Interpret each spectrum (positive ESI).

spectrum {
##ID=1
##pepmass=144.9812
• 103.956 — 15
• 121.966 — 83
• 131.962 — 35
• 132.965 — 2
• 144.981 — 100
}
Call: Likely inorganic or metal-containing ion. Retention time: 9.8 min.

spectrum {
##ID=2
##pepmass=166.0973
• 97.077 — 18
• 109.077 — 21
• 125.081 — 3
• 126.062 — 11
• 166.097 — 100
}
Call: Peaks explained: 109.077 C6H9N2+, 97.077 C5H9N2+. C8H12N3O+; most likely C8H11N3O as [M+H]+. No structure assigned. Retention time: 9.8 min.
Structure candidates for C8H11N3O [M+H]+, most likely first: 0.14 Cc1[nH]nc2c1C(C=O)NCC2; 0.86 something else

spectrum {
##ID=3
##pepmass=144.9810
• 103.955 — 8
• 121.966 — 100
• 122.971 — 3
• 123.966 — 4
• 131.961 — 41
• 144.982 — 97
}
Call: Likely inorganic or metal-containing ion. Retention time: 9.8 min.

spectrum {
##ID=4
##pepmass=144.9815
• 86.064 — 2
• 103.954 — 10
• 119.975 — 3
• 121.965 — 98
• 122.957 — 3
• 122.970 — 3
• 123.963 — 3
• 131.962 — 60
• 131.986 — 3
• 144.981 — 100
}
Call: Likely inorganic or metal-containing ion. Retention time: 9.9 min.

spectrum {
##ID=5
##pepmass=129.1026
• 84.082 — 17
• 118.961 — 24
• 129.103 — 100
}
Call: Tentative composition C6H13N2O+. A better scan would help confirm this. Retention time: 10.0 min.

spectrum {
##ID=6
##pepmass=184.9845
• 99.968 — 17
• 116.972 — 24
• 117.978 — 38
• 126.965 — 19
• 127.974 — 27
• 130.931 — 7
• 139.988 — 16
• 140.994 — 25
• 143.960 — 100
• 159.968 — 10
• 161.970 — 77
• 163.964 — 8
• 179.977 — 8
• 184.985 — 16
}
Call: Likely inorganic or metal-containing ion. Retention time: 10.0 min.

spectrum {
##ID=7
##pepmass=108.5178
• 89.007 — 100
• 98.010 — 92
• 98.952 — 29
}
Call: Likely inorganic or metal-containing ion. A better scan would help confirm this. Retention time: 10.0 min.

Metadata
MS platform: maXis
Run type: pooled QC
Method: C18 reverse phase, ESI positive, maXis
Project: Children Saliva
Tags: Saliva Childhood Caries Health
Repository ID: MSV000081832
